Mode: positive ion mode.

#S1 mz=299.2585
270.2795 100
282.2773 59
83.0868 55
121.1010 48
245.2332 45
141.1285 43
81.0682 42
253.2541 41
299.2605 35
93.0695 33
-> Tentative composition C18H35O3+. Much of the strong signal is not assigned to this ion. Observed at 4.9 min.

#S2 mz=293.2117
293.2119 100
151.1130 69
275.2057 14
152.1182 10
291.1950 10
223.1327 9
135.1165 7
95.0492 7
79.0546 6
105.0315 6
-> Tentative composition C18H29O3+. Observed at 5.0 min.

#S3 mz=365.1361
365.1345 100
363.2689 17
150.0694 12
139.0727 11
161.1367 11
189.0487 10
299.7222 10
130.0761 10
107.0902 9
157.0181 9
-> Tentative composition C20H22NaO5+. Observed at 5.0 min.

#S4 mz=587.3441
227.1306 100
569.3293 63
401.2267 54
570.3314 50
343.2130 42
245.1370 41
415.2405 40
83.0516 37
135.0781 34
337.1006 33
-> Tentative composition C30H51O11+. This scan alone may not settle the call. Much of the strong signal is not assigned to this ion. Observed at 5.0 min.

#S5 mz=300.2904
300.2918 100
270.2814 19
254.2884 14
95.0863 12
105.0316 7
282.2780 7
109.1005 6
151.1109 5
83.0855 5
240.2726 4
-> Tentative composition C18H38NO2+. Observed at 5.0 min.

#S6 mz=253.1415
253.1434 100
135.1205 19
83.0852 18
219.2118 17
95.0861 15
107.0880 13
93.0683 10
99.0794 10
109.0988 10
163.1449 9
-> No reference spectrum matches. Formula: undetermined. Fragments with one fitting formula: 163.1449 C7H19N2O2+, 95.0861 C7H11+, 83.0852 C6H11+. Observed at 5.1 min.

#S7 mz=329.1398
149.0605 100 C9H9O2+
119.0487 49 C8H7O+
163.0759 46 C10H11O2+
105.0338 19 C7H5O+
164.0769 10
120.0576 5
123.1163 5 C9H15+
175.1174 4
327.2682 4
150.0687 4
-> Tentatively 2-(2-benzoyloxyethoxy)ethyl 4-methylbenzoate, Cc1ccc(C(=O)OCCOCCOC(=O)c2ccccc2)cc1 (C19H20O5, [M+H]+). Likely class: Benzene and substituted derivatives. Estimated probability 0.58. Observed at 5.1 min.
Candidates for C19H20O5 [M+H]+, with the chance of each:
  58% 2-(2-benzoyloxyethoxy)ethyl 4-methylbenzoate, Cc1ccc(C(=O)OCCOCCOC(=O)c2ccccc2)cc1
  42% other

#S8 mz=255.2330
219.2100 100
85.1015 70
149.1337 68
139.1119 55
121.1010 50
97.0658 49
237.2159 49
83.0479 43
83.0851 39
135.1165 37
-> Composition C16H31O2+; not identified further. Observed at 5.1 min.

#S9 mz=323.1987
137.0002 100 C3H6O4P+
211.0735 26 C7H16O5P+
155.0110 22 C3H8O5P+
109.0051 20 C2H6O3P+
267.1349 11 C11H24O5P+ (C4H8 lost)
193.0631 6 C7H14O4P+
-> [M+H]+ of C15H31O5P, probably butyl 3-dibutoxyphosphorylpropanoate, CCCCOC(=O)CCP(=O)(OCCCC)OCCCC. Likely class: Organic phosphonic acids and derivatives. Estimated probability 0.71. Observed at 5.2 min.
Candidates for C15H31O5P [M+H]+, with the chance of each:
  71% butyl 3-dibutoxyphosphorylpropanoate, CCCCOC(=O)CCP(=O)(OCCCC)OCCCC
  29% other

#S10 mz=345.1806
345.1810 100 C19H25N2O4+ (precursor)
163.0750 40 C10H11O2+
289.1168 15
105.0334 5 C7H5O+
307.2659 5
164.0754 5
127.1109 4 C8H15O+
233.0605 3
307.0843 3
230.9598 3
-> Likely formula C19H24N2O4 ([M+H]+, ion C19H25N2O4+). This scan alone may not settle the call. Estimated probability 0.86. Observed at 5.2 min.

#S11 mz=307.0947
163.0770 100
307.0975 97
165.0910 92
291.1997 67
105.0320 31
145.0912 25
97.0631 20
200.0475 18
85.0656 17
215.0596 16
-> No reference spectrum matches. Formula: undetermined. Observed at 5.2 min.

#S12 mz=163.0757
105.0333 100 C7H5O+ (C3H6O lost)
163.0753 76 C10H11O2+ (precursor)
106.0375 13
77.0367 11
129.9674 5
77.0526 5
81.0714 5
150.0614 5
124.0262 5
122.0569 4
-> Likely formula C10H10O2 ([M+H]+, ion C10H11O2+). This scan alone may not settle the call. Estimated probability 0.92. Observed at 5.2 min.
Candidates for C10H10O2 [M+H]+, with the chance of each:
  30% Benzoylacetone, CC(=O)CC(=O)c1ccccc1
  12% Allyl benzoate, C=CCOC(=O)c1ccccc1
  7% 3-hydroxy-1-phenylbut-3-en-1-one, C=C(O)CC(=O)c1ccccc1
  51% other

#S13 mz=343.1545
163.0764 100 C10H11O2+
105.0335 84 C7H5O+
164.0782 10
106.0371 4
77.0388 4 C6H5+
-> Likely Di(propylene glycol) dibenzoate, CC(COCC(C)OC(=O)c1ccccc1)OC(=O)c1ccccc1 or a close isomer (C20H22O5, [M+H]+). This scan alone may not settle the call. Estimated probability 0.70. Observed at 5.3 min.
Candidates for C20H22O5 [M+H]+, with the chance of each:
  38% Di(propylene glycol) dibenzoate, CC(COCC(C)OC(=O)c1ccccc1)OC(=O)c1ccccc1
  19% 2-(2-benzoyloxypropoxy)propyl benzoate, CC(COC(=O)c1ccccc1)OCC(C)OC(=O)c1ccccc1
  7% 3-(3-benzoyloxypropoxy)propyl benzoate, O=C(OCCCOCCCOC(=O)c1ccccc1)c1ccccc1
  36% other

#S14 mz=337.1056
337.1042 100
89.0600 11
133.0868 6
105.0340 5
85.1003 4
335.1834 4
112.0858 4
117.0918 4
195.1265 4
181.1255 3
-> Composition C18H18NaO5+; not identified further. Another ion of the same compound would help confirm this. Observed at 5.3 min.

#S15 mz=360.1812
163.0754 100 C10H11O2+
105.0338 55 C7H5O+
164.0794 16
-> Composition C20H26NO5+; not identified further. This scan alone may not settle the call. Estimated probability 0.95. Observed at 5.3 min.

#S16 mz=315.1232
149.0591 100 C9H9O2+
105.0334 36 C7H5O+
150.0643 13
313.2233 6
-> Tentatively Diethylene glycol dibenzoate, O=C(OCCOCCOC(=O)c1ccccc1)c1ccccc1 (C18H18O5, [M+H]+). This scan alone may not settle the call. Estimated probability 0.68. Observed at 5.4 min.
Candidates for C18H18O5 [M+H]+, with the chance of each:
  68% Diethylene glycol dibenzoate, O=C(OCCOCCOC(=O)c1ccccc1)c1ccccc1
  32% other

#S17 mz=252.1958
252.1975 100 C15H26NO2+ (precursor)
206.1913 19 C14H24N+ (CH2O2 lost)
94.0644 17 C6H8N+
150.1294 16
164.1436 13 C11H18N+ (C4H8O2 lost)
136.1134 9
80.0496 6 C5H6N+
138.1276 5 C9H16N+
95.0699 5
207.1923 4
-> Composition C15H26NO2+; not identified further. This scan alone may not settle the call. Estimated probability 0.97. Observed at 5.4 min.

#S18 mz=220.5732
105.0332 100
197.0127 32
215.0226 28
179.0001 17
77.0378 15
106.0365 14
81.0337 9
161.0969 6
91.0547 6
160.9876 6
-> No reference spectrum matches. Formula: undetermined. Observed at 5.4 min.

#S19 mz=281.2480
83.0855 100 C6H11+
97.1023 70 C7H13+
95.0857 69 C7H11+
111.1161 65 C8H15+
81.0700 61 C6H9+
263.2370 41 C18H31O+ (H2O lost)
109.1020 36 C8H13+
125.1350 35
163.1479 32 C12H19+
93.0685 29
-> Composition C18H33O2+; not identified further. Likely class: Fatty Acyls. Estimated probability 1.00. Observed at 5.5 min.

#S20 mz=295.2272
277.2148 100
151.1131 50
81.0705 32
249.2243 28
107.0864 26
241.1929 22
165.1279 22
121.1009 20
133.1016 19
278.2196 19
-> Composition C18H31O3+; not identified further. Observed at 5.6 min.

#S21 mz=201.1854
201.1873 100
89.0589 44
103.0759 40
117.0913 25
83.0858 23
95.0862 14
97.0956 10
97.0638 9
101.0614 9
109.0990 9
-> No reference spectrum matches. Formula: undetermined. Fragments with one fitting formula: 117.0913 C6H13O2+, 103.0759 C5H11O2+, 83.0858 C6H11+. Observed at 5.7 min.

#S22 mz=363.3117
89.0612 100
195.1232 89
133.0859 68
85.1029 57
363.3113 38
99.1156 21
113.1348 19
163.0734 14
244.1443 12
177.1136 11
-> Composition C20H43O5+; not identified further. Observed at 5.8 min.

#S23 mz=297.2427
169.1236 100
95.0851 66 C7H11+
279.2326 65 C18H31O2+ (H2O lost)
183.1383 57 C11H19O2+
297.2417 51 C18H33O3+ (precursor)
81.0698 49 C6H9+
109.1005 46 C8H13+
127.1115 41 C8H15O+
123.1174 41 C9H15+
155.1440 32 C10H19O+
-> Composition C18H33O3+; not identified further. Estimated probability 1.00. Observed at 5.8 min.

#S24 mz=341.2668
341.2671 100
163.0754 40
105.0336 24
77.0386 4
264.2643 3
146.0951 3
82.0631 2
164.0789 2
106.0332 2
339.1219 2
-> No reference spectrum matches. Formula: undetermined. Fragments with one fitting formula: 77.0386 C6H5+. Observed at 5.8 min.

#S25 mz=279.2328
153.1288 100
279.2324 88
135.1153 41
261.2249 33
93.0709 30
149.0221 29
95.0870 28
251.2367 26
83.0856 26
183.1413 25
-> Composition C18H31O2+; not identified further. This scan alone may not settle the call. Observed at 5.8 min.

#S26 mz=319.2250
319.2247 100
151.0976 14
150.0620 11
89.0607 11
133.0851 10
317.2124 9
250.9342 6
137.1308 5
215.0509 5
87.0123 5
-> Composition C18H32NaO3+; not identified further. Another ion of the same compound would help confirm this. Observed at 5.8 min.

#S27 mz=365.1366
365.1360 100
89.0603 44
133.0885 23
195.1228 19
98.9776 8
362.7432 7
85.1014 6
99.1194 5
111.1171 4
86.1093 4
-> Tentative composition C20H22NaO5+. Observed at 5.8 min.

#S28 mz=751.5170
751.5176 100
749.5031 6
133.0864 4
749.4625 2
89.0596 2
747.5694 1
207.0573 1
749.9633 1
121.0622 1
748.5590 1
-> Tentative composition C37H76NaO13+. Another ion of the same compound would help confirm this. Observed at 5.9 min.

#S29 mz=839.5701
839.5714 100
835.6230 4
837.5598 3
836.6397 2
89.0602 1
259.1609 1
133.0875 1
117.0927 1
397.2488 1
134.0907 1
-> Tentative composition C41H84NaO15+. Another ion of the same compound would help confirm this. Observed at 5.9 min.

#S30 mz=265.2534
265.2527 100 C18H33O+ (precursor)
247.2409 76
97.1006 64 C7H13+
109.1021 54 C8H13+
83.0850 45 C6H11+
81.0707 39 C6H9+
135.1180 31
123.1181 25
95.0860 22 C7H11+
107.0877 20
-> Composition C18H33O+; not identified further. This scan alone may not settle the call. Estimated probability 0.98. Observed at 5.9 min.

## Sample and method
Species: Homo sapiens
Mass spectrometer: maXis
Material: stool
Recent antibiotic use: <1 week
Extract: ethanol extraction
Study: CMI - UVA Fecal Metabolomics 10.11.2018
Tags: CMI, GNPS, Fecal, Metabolomics
